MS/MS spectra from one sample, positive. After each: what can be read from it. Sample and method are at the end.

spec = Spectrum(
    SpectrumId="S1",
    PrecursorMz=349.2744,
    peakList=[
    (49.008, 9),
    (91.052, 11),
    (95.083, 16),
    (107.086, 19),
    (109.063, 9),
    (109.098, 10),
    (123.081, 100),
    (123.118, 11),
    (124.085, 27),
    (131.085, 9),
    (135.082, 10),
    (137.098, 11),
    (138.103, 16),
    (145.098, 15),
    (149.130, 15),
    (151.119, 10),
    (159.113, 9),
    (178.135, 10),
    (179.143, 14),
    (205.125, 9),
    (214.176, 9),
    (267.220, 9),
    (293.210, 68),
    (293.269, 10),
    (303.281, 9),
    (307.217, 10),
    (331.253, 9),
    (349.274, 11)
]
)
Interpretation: Tentative composition C22H37O3+. RT = 481 s.
Peak assignments: m/z 49.008 C4H+; m/z 107.086 C8H11+; m/z 109.063 C7H9O+; m/z 123.081 C8H11O+; m/z 123.118 C9H15+; m/z 131.085 C10H11+; m/z 135.082 C9H11O+; m/z 179.143 C12H19O+; m/z 293.210 C18H29O3+ (loss of C4H8); m/z 349.274 C22H37O3+ (precursor)
Chance of each structure for C22H36O3 [M+H]+: CC(=O)OCCC(C)CCC1(C)C(C)CCC2(C)C(C=O)=CCCC21 (13%); 12,15-Epoxy-13,14-dimethyleicosa-10,12,14-trienoic acid, CCCCCc1oc(C=CCCCCCCCCC(=O)O)c(C)c1C (9%); none of these (78%)

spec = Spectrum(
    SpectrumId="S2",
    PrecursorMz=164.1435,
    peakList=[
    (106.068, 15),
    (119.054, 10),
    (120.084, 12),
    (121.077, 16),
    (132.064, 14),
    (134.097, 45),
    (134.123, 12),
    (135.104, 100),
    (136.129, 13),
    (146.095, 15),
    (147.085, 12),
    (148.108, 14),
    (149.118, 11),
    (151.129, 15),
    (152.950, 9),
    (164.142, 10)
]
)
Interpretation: Likely formula C11H17N ([M+H]+, ion C11H18N+). RT = 490 s.
Peak assignments: m/z 134.097 C9H12N+ (loss of C2H6); m/z 164.142 C11H18N+ (precursor)
Chance of each structure for C11H17N [M+H]+: 2-butan-2-yl-4,5-dimethylpyridine, CCC(C)c1cc(C)c(C)cn1 (14%); 2,6-dipropylpyridine, CCCc1cccc(CCC)n1 (5%); none of these (81%)

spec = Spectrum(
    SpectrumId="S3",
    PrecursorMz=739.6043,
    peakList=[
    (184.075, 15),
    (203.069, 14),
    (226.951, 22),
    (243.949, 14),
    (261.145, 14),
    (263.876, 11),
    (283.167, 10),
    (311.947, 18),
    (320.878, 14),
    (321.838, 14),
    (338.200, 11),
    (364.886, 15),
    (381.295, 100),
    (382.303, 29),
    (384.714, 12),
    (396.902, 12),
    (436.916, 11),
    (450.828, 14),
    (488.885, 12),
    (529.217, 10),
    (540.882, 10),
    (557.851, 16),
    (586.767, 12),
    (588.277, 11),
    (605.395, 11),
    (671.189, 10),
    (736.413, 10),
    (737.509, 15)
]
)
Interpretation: Tentative composition C42H84NaO8+. A better scan would help confirm this. Some main peaks are unassigned, so the spectrum may be mixed. RT = 511 s

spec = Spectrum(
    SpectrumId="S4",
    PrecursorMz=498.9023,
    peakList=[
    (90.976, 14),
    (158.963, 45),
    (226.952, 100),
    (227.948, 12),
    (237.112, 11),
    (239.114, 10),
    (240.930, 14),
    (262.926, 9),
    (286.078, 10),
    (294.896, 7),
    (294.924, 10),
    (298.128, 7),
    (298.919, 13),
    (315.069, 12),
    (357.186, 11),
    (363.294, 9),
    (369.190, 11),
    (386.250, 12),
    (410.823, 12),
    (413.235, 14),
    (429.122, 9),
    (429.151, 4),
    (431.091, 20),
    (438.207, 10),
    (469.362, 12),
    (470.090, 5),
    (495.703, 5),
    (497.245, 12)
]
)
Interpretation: Likely inorganic or metal-containing ion. A better scan would help confirm this. RT = 545 s

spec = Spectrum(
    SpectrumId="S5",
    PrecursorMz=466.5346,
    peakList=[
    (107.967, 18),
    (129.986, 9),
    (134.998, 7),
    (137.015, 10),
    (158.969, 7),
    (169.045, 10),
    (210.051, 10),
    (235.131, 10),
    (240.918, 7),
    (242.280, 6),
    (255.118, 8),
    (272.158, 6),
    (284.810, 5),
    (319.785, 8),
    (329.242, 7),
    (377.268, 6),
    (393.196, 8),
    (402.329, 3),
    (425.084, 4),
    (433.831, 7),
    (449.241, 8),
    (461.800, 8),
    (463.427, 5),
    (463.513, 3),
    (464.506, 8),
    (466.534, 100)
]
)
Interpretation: Tentative composition C32H68N+. A better scan would help confirm this. RT = 575 s

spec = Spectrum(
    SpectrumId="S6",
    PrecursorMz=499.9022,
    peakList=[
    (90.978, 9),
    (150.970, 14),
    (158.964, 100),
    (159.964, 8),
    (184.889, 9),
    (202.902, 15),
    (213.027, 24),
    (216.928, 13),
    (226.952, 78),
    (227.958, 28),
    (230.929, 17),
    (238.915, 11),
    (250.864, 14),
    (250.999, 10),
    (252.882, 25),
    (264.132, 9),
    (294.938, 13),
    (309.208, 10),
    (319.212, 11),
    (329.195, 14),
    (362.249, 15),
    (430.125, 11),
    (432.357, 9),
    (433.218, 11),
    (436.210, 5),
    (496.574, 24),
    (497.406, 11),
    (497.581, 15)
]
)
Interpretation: Likely inorganic or metal-containing ion. A better scan would help confirm this. RT = 649 s

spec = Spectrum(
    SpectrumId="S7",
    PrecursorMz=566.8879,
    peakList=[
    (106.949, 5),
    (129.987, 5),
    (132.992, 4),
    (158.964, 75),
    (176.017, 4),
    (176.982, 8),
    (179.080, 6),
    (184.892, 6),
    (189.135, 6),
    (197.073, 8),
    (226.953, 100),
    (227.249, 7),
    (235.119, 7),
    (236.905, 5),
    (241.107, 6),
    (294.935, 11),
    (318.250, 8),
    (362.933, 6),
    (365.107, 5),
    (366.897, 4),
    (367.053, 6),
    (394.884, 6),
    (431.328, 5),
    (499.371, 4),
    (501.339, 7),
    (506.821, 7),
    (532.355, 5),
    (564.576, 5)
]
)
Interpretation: Likely inorganic or metal-containing ion. A better scan would help confirm this. RT = 672 s

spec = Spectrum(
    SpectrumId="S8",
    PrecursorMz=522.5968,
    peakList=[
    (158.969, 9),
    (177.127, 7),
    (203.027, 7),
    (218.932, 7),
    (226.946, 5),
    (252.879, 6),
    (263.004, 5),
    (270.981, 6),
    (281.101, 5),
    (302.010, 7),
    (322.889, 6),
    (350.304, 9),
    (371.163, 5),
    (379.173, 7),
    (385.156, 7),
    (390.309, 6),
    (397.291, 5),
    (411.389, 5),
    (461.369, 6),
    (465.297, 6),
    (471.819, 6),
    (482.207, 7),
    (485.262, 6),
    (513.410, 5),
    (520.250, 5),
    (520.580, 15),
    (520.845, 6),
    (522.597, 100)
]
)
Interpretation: Tentative composition C36H76N+. RT = 719 s

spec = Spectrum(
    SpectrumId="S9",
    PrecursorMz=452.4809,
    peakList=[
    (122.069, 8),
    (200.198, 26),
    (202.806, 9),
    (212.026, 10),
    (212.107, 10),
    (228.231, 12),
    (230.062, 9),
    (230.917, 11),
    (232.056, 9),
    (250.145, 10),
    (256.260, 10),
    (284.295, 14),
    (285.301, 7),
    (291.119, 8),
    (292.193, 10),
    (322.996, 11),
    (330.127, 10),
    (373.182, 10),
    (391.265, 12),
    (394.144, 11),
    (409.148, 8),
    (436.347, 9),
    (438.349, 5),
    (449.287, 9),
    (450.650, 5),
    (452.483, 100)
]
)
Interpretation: Tentative composition C30H62NO+. A better scan would help confirm this. RT = 738 s

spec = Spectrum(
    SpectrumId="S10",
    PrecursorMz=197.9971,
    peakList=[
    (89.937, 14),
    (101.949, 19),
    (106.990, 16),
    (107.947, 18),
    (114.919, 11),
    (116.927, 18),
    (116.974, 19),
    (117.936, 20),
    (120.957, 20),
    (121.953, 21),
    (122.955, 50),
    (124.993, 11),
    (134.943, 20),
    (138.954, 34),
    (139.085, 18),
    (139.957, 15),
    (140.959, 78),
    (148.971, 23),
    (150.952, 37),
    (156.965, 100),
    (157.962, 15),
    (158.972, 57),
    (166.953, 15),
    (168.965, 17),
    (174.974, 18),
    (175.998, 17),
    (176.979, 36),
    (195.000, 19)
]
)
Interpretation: Likely inorganic or metal-containing ion. A better scan would help confirm this. RT = 814 s

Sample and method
Organism: Acropora yongei
Instrument: maXis
This injection: extract: 70% methanol; method: C18 UPLC, positive ESI, maXis Q-TOF; material: coral tissue extract
Project: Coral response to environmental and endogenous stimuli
